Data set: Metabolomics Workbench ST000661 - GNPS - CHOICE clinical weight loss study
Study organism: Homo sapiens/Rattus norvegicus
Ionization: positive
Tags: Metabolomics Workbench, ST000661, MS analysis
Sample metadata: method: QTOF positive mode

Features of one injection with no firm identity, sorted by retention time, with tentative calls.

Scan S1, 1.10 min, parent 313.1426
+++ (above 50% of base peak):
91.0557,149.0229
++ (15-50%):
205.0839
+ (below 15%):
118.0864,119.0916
Ion formula C19H21O4+; adduct and structure open. This scan alone may not settle the call.

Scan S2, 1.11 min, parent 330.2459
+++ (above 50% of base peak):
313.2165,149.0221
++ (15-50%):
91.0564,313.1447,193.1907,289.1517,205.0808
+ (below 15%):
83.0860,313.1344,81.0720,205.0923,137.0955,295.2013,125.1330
Fragments with one fitting formula: 125.1330 C9H17+, 83.0860 C6H11+.

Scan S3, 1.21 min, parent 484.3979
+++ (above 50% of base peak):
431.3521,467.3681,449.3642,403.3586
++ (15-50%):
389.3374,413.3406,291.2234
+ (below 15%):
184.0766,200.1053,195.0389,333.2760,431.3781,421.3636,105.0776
Tentative composition C28H54NO5+.
Peak assignments: 403.3586 = C27H47O2+ (CH7NO3 lost); 413.3406 = C28H45O2+ (H9NO3 lost); 431.3521 = C28H47O3+ (2 H2O + NH3 lost); 449.3642 = C28H49O4+ (H2O + NH3 lost)

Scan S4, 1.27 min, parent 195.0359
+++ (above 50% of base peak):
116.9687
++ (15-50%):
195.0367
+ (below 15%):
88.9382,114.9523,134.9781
Likely inorganic or metal-containing ion.

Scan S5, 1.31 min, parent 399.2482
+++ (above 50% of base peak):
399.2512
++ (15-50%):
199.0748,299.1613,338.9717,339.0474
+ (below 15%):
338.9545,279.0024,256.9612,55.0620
Best structure, with high confidence: Tri(butoxyethyl)phosphate, CCCCOCCOP(=O)(OCCOCCCC)OCCOCCCC (C18H39O7P, [M+H]+).

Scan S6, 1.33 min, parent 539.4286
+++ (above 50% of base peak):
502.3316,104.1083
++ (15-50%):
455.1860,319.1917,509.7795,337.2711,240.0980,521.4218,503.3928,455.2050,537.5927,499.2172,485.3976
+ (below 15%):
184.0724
Tentative composition C32H59O6+. This scan alone may not settle the call.

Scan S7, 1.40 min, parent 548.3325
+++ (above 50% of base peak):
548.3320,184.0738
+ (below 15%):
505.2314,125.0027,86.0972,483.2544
C27H51NO8P+; most likely C27H50NO8P as [M+H]+. No structure assigned.
Peak assignments: 184.0738 = C5H15NO4P+; 548.3320 = C27H51NO8P+ precursor

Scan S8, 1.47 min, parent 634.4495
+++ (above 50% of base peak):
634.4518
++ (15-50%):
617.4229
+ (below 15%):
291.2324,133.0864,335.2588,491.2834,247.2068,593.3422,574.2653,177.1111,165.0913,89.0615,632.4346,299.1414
Tentative composition C33H64NO10+. This scan alone may not settle the call.

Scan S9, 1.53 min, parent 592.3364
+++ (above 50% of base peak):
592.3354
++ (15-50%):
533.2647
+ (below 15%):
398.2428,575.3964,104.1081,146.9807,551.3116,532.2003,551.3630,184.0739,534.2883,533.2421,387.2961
A weak lead: LPC 22:5, C30H52NO7P, [M+Na]+.
Peak assignments: 104.1081 = C5H14NO+; 398.2428 = C19H38NNaO4P+ (C11H14O3 lost); 533.2647 = C27H43NaO7P+ (C3H9N lost); 592.3354 = C30H52NNaO7P+ precursor

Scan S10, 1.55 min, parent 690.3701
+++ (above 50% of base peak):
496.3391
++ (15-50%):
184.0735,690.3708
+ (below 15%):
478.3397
Candidate ion formulas, none certain: C33H56NO14+ (85% of fragment height).

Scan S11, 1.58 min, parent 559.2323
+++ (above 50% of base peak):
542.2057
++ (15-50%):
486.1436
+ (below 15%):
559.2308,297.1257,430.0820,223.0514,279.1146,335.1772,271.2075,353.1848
Neutral losses: NH3 to 542.2057.

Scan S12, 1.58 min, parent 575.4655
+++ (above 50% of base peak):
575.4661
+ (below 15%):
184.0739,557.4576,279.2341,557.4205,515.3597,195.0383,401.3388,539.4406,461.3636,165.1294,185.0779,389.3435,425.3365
Neutral losses: H2O to 557.4576.

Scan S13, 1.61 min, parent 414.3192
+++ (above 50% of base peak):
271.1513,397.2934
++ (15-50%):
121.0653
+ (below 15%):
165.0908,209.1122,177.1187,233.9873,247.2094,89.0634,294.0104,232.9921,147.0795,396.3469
Neutral losses: NH3 to 397.2934. Fragments with one fitting formula: 121.0653 C8H9O+.

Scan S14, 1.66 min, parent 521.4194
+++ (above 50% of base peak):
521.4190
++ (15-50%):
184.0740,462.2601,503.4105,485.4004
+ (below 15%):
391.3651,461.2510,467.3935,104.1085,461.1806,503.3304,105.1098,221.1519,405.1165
Neutral losses: H2O to 503.4105, 2 H2O to 485.4004.

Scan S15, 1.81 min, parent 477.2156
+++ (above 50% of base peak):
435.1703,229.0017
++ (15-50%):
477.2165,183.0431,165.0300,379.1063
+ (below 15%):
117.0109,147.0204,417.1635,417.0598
Tentative composition C22H39O7P2+.
Peak assignments: 147.0204 = C5H8O3P+; 229.0017 = C5H11O6P2+; 379.1063 = C15H25O7P2+ (C7H14 lost); 435.1703 = C19H33O7P2+ (C3H6 lost); 477.2165 = C22H39O7P2+ precursor

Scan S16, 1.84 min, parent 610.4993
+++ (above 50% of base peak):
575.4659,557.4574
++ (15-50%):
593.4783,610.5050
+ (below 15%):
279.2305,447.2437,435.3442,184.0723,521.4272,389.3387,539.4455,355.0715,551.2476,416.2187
Tentative composition C36H68NO6+. This scan alone may not settle the call.
Peak assignments: 184.0723 = C9H12O4+•; 539.4455 = C36H59O3+ (H9NO3 lost); 557.4574 = C36H61O4+ (2 H2O + NH3 lost); 575.4659 = C36H63O5+ (H2O + NH3 lost); 593.4783 = C36H65O6+ (NH3 lost); 610.5050 = C36H68NO6+ precursor

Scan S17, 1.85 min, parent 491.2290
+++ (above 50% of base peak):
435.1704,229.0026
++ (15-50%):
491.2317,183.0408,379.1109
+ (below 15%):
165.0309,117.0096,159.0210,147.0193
Tentative composition C23H41O7P2+. Likely class: Benzene and substituted derivatives.
Peak assignments: 165.0309 = C5H10O4P+; 229.0026 = C5H11O6P2+; 435.1704 = C19H33O7P2+ (C4H8 lost); 491.2317 = C23H41O7P2+ precursor

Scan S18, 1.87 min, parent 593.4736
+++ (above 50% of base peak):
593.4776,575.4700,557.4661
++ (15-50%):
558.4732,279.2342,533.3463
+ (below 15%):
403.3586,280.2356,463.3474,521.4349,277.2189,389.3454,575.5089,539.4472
Tentative composition C36H65O6+. This scan alone may not settle the call.

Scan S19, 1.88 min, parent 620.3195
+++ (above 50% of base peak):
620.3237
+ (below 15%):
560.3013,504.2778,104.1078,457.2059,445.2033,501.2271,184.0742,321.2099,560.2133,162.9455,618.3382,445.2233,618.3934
Neutral losses: C2H4O2 to 560.3013. Fragments with one fitting formula: 104.1078 C5H14NO+. Possible markers: 104.1078 (choline).

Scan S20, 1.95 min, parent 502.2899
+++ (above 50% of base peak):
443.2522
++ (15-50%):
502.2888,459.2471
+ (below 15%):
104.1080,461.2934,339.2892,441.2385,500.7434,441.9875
Likely the lipid LPE 18:1 (C23H46NO7P, [M+Na]+).
Peak assignments: 104.1080 = C5H14NO+; 339.2892 = C21H39O3+ (C2H7NNaO4P lost); 441.2385 = C21H39NaO6P+ (C2H7NO lost); 443.2522 = C21H41NaO6P+ (C2H5NO lost); 459.2471 = C21H41NaO7P+ (C2H5N lost); 502.2888 = C23H46NNaO7P+ precursor

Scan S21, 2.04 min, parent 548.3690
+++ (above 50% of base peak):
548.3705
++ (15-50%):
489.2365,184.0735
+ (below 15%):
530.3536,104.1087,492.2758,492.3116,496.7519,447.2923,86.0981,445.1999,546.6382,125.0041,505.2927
Ion formula C28H55NO7P+; adduct and structure open. This scan alone may not settle the call.

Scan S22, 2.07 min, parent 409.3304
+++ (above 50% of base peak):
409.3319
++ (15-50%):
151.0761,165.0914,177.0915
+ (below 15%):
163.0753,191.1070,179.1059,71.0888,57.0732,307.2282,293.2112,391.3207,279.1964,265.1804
Tentative composition C25H45O4+. This scan alone may not settle the call.
Peak assignments: 151.0761 = C9H11O2+; 163.0753 = C10H11O2+; 165.0914 = C10H13O2+; 177.0915 = C11H13O2+; 191.1070 = C12H15O2+; 265.1804 = C16H25O3+ (C9H20O lost); 279.1964 = C17H27O3+ (C8H18O lost); 293.2112 = C18H29O3+ (C7H16O lost); 307.2282 = C19H31O3+ (C6H14O lost); 391.3207 = C25H43O3+ (H2O lost); 409.3319 = C25H45O4+ precursor

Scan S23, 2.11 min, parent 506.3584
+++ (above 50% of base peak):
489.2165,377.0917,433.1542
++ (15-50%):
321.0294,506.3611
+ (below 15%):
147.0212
Tentative composition C26H53NO6P+. Much of the strong signal is not assigned to this ion.

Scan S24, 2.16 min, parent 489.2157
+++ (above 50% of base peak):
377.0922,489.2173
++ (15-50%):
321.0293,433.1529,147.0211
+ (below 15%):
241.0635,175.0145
Tentative composition C23H39O7P2+. This ion alone may not settle the call.
Peak assignments: 147.0211 = C5H8O3P+; 241.0635 = C11H14O4P+; 321.0293 = C11H15O7P2+ (C12H24 lost); 377.0922 = C15H23O7P2+ (C8H16 lost); 433.1529 = C19H31O7P2+ (C4H8 lost); 489.2173 = C23H39O7P2+ precursor

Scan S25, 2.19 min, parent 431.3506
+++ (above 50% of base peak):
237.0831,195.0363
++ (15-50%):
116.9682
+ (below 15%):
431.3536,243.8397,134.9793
Tentative composition C28H47O3+. This scan alone may not settle the call. Much of the strong signal is not assigned to this ion.

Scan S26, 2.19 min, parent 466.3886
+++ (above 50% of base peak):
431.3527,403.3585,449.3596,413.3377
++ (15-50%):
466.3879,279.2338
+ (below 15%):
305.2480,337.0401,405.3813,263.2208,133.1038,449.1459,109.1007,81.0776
Tentative composition C28H52NO4+. This ion alone may not settle the call.
Peak assignments: 109.1007 = C8H13+; 263.2208 = C14H31O4+; 305.2480 = C20H33O2+ (C8H19NO2 lost); 403.3585 = C27H47O2+ (CH5NO2 lost); 431.3527 = C28H47O3+ (H2O + NH3 lost); 466.3879 = C28H52NO4+ precursor

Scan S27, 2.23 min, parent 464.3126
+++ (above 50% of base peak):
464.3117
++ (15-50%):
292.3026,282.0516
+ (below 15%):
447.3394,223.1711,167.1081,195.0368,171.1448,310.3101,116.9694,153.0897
Ion formula C23H47NO6P+; adduct and structure open. This scan alone may not settle the call.

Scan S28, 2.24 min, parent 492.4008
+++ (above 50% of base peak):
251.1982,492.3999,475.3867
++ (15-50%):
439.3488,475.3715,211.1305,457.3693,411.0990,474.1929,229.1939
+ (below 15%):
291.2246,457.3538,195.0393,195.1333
Not annotated.

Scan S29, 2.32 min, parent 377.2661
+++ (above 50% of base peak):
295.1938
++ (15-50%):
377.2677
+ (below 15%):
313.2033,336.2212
Ion formula C21H38NaO4+; adduct and structure open. This ion alone may not settle the call. Much of the strong signal is not assigned to this ion.
